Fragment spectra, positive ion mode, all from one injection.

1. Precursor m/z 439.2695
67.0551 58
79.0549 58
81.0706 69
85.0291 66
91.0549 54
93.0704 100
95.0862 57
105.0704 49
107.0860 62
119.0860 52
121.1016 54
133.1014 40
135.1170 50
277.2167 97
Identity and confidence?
Losses from the precursor: C6H10O5 to 277.2167. Likely formula C24H38O7 ([M+H]+, ion C24H39O7+). (p = 0.83). Energy setting: 27.5.

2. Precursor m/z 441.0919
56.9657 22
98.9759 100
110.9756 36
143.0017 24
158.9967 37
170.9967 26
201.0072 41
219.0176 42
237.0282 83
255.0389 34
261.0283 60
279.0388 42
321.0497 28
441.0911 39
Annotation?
Likely metal adduct ion. (p = 0.61). Energy setting: 27.5.

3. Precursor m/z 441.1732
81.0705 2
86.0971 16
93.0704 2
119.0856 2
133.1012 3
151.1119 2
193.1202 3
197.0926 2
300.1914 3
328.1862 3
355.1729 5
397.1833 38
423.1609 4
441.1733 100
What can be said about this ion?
Losses from the precursor: CO2 to 397.1833, C3H2O3 to 355.1729. Small ions: 133.1012 C10H13+, 86.0971 C5H12N+, 81.0705 C6H9+. Energy setting: 27.5.

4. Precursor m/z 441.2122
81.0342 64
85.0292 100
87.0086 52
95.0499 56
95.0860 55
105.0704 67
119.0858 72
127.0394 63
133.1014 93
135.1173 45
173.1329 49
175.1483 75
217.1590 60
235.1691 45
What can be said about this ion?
Likely formula C22H32O9 ([M+H]+, ion C22H33O9+). (p = 0.80). Energy setting: 27.5.

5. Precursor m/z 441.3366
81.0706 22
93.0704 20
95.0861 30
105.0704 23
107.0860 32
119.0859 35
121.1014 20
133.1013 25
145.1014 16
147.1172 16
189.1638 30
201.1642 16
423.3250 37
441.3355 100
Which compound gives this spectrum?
Main product ions: 189.1638 C14H21+, 119.0859 C9H11+, 107.0860 C8H11+, 95.0861 C7H11+. Likely formula C29H44O3 ([M+H]+, ion C29H45O3+). (p = 0.71). Energy setting: 27.5.

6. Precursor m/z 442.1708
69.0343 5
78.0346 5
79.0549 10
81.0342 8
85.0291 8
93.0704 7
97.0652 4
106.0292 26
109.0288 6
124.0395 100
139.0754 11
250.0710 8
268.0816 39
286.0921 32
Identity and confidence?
Likely formula C20H27NO10 ([M+H]+, ion C20H28NO10+). (p = 0.84). Energy setting: 27.5.

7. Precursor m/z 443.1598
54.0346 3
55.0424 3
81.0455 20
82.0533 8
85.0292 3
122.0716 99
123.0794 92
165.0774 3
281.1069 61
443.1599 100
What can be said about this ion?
Losses from the precursor: C6H10O5 to 281.1069. Fragments: 122.0716 C6H8N3+, 81.0455 C4H5N2+. Tentative composition C18H27N4O7S+. (p = 0.67). Energy setting: 27.5.
Ranked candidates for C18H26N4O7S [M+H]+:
0.17 Cc1ncc(Cn2c(C)c(CCOC3OC(CO)C(O)C(O)C3O)sc2=O)c(N)n1 (in silico)
0.83 not listed

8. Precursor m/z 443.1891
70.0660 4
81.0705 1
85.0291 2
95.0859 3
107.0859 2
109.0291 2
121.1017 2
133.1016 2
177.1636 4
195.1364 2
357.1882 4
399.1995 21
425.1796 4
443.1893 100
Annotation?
Losses from the precursor: H2O to 425.1796, CO2 to 399.1995, C3H2O3 to 357.1882. Small ions: 121.1017 C9H13+, 95.0859 C7H11+, 85.0291 C4H5O2+. Energy setting: 27.5.

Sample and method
Species named by the depositors: Forsythia viridissima
MS platform: Q Exactive
Title: Reference metabolome of Forsythia viridissima, several tissues, redundant spectra removed
